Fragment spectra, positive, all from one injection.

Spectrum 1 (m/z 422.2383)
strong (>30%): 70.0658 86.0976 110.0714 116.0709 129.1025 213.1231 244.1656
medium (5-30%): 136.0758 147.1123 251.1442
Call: By mass alone: 136.0758 C8H10NO+, 129.1025 C6H13N2O+, 116.0709 C5H10NO2+, 110.0714 C5H8N3+. Commonly read as 136.0758 (tyrosine immonium), 110.0714 (histidine immonium), though other structures fit. RT 3.4 min.

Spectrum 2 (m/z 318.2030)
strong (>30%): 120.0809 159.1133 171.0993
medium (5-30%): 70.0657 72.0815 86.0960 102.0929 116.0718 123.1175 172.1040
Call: Ion C14H28N3O5+, likely [M+H]+ of C14H27N3O5; structure open. RT 3.4 min.
Candidates for C14H27N3O5 [M+H]+, with the chance of each: Ser-Val-Leu, CC(C)CC(NC(=O)C(NC(=O)C(N)CO)C(C)C)C(=O)O, p=8%; Ser-Val-Ile, CCC(C)C(NC(=O)C(NC(=O)C(N)CO)C(C)C)C(=O)O, p=6%; Ser-Leu-Val, CC(C)CC(NC(=O)C(N)CO)C(=O)NC(C(=O)O)C(C)C, p=4%; something else, p=82%

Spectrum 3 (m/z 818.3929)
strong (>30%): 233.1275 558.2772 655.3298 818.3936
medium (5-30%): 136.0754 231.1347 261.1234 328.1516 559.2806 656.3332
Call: Main product ions: 655.3298 C29H47N6O11+, 558.2772 C24H40N5O10+, 261.1234 C14H17N2O3+, 136.0754 C8H10NO+. Best ion formula, uncertain: C38H56N7O13+. RT 3.2 min.

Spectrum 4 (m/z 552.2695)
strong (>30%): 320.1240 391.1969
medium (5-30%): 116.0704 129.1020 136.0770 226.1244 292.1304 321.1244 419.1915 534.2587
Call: Losses from the precursor: H2O to 534.2587. By mass alone: 129.1020 C6H13N2O+, 116.0704 C5H10NO2+. RT 3.5 min.

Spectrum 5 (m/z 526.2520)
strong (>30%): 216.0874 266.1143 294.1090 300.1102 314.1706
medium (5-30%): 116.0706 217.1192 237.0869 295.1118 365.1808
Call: By mass alone: 116.0706 C5H10NO2+. RT 3.4 min.

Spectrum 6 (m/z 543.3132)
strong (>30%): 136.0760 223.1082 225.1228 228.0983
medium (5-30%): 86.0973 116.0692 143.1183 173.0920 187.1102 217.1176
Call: Best ion formula, uncertain: C24H43N6O8+. A better scan would help confirm this. RT 3.5 min.

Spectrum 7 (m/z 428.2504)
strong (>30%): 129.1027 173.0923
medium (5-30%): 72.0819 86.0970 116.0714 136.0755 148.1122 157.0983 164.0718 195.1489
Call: Ion C19H34N5O6+, likely [M+H]+ of C19H33N5O6; structure open. Likely class: Polypeptides. A better scan would help confirm this. RT 3.3 min.

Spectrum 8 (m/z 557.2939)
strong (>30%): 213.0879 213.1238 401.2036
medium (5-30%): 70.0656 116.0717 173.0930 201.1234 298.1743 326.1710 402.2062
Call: Ion C24H41N6O9+, likely [M+H]+ of C24H40N6O9; structure open. A better scan would help confirm this. RT 3.4 min.

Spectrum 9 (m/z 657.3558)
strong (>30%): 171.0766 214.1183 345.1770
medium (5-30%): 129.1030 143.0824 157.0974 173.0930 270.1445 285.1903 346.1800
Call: Assigned ions: 270.1445 C12H20N3O4+, 214.1183 C9H16N3O3+, 171.0766 C7H11N2O3+, 129.1030 C6H13N2O+. Best ion formula, uncertain: C28H49N8O10+. RT 3.5 min.

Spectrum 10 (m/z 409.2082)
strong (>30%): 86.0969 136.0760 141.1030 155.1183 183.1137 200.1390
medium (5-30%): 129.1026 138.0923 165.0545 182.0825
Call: Main product ions: 200.1390 C9H18N3O2+, 183.1137 C9H15N2O2+, 155.1183 C8H15N2O+, 141.1030 C7H13N2O+, 136.0760 C8H10NO+, 86.0969 C5H12N+. [M+H]+ of C19H28N4O6; a weak lead is Asn-Leu-Tyr, CC(C)CC(NC(=O)C(N)CC(N)=O)C(=O)NC(Cc1ccc(O)cc1)C(=O)O or something close to it. RT 3.3 min.
Candidates for C19H28N4O6 [M+H]+, with the chance of each: Asn-Leu-Tyr, CC(C)CC(NC(=O)C(N)CC(N)=O)C(=O)NC(Cc1ccc(O)cc1)C(=O)O, p=42%; Asn-Ile-Tyr, CCC(C)C(NC(=O)C(N)CC(N)=O)C(=O)NC(Cc1ccc(O)cc1)C(=O)O, p=10%; something else, p=48%

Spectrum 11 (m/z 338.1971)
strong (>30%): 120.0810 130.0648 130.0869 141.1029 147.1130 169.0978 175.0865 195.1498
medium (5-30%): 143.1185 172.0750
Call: By mass alone: 147.1130 C6H15N2O2+, 143.1185 C7H15N2O+, 141.1029 C7H13N2O+, 120.0810 C8H10N+. Commonly read as 120.0810 (phenylalanine immonium), though other structures fit. RT 3.3 min.

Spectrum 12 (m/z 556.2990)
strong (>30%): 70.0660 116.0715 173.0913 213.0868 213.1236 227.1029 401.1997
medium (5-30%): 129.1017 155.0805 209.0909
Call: Ion C25H42N5O9+, likely [M+H]+ of C25H41N5O9; structure open. A better scan would help confirm this. RT 3.4 min.
Candidates for C25H41N5O9 [M+H]+, with the chance of each: CC(=O)NC(C(=O)NC(C(=O)NC(C(=O)N1CCCC1C(=O)N1CCCC1C(=O)O)C(C)C)C(C)O)C(C)O (in silico), p=19%; something else, p=81%

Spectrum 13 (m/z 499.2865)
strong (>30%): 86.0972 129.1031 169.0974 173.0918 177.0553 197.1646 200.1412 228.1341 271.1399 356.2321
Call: Ion C22H39N6O7+, likely [M+H]+ of C22H38N6O7; structure open. Likely class: Polypeptides. A better scan would help confirm this. RT 3.5 min.

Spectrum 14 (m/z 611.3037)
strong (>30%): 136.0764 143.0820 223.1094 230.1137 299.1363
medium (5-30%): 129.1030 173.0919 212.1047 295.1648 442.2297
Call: Ion C27H43N6O10+, likely [M+H]+ of C27H42N6O10; structure open. Likely class: Polypeptides. RT 3.5 min.

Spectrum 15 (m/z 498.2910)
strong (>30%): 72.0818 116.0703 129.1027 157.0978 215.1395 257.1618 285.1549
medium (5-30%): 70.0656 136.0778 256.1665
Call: Ion C23H40N5O7+, likely [M+H]+ of C23H39N5O7; structure open. Likely class: Carboxylic acids and derivatives. A better scan would help confirm this. RT 3.4 min.

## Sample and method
Sample origin: Acinonyx jubatus
Instrument: maXis
This injection: material: feces; treatment: original diet (Special Beef); health: healthy; method: C18 positive ESI maXis
Project: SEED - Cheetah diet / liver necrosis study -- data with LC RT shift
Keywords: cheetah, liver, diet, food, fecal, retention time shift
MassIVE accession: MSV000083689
